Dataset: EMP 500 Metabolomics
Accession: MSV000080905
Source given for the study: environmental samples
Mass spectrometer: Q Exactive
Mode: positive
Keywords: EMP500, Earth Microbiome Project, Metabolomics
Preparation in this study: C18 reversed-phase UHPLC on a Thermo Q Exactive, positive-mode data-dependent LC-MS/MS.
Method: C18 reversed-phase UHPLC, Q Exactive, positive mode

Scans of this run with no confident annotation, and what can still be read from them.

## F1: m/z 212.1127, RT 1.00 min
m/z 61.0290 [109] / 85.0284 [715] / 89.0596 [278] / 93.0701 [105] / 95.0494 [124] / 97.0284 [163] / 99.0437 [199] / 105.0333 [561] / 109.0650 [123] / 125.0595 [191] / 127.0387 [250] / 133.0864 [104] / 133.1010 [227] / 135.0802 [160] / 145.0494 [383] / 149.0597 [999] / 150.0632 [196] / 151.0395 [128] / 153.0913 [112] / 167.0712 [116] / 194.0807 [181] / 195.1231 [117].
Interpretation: Composition C7H18NO6+; not identified further.
Peak assignments: 145.0494: C6H9O4+ (loss of CH9NO2); 133.0864: C6H13O3+ (loss of CH5NO3); 127.0387: C6H7O3+ (loss of CH11NO3); 105.0333: C7H5O+; 99.0437: C5H7O2+; 97.0284: C5H5O2+; 95.0494: C6H7O+; 89.0596: C4H9O2+; 85.0284: C4H5O2+; 61.0290: C2H5O2+

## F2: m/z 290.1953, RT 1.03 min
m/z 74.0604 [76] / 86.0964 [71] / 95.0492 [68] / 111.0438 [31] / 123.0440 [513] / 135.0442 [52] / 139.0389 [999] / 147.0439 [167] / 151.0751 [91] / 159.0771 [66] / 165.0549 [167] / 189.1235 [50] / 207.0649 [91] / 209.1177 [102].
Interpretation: Ion formula probably C14H28NO5+. A better scan would help confirm this.
Peak assignments: 209.1177: C12H17O3+ (loss of C2H11NO2); 151.0751: C9H11O2+; 147.0439: C9H7O2+; 139.0389: C7H7O3+; 135.0442: C8H7O2+; 123.0440: C7H7O2+; 95.0492: C6H7O+; 86.0964: C5H12N+; 74.0604: C3H8NO+

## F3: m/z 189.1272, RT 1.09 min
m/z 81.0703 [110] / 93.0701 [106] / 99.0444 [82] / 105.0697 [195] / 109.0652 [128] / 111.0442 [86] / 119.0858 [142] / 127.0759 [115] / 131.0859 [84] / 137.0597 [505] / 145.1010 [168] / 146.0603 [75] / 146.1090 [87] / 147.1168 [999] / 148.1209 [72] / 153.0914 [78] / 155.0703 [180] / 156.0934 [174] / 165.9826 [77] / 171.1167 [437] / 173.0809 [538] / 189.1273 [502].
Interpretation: Ion formula probably C13H17O+.
Peak assignments: 189.1273: C13H17O+ precursor; 171.1167: C13H15+ (loss of H2O); 156.0934: C12H12+•; 147.1168: C11H15+ (loss of C2H2O); 145.1010: C11H13+ (loss of C2H4O); 131.0859: C10H11+ (loss of C3H6O); 119.0858: C9H11+ (loss of C4H6O); 109.0652: C7H9O+ (loss of C6H8); 105.0697: C8H9+ (loss of C5H8O); 93.0701: C7H9+ (loss of C6H8O); 81.0703: C6H9+
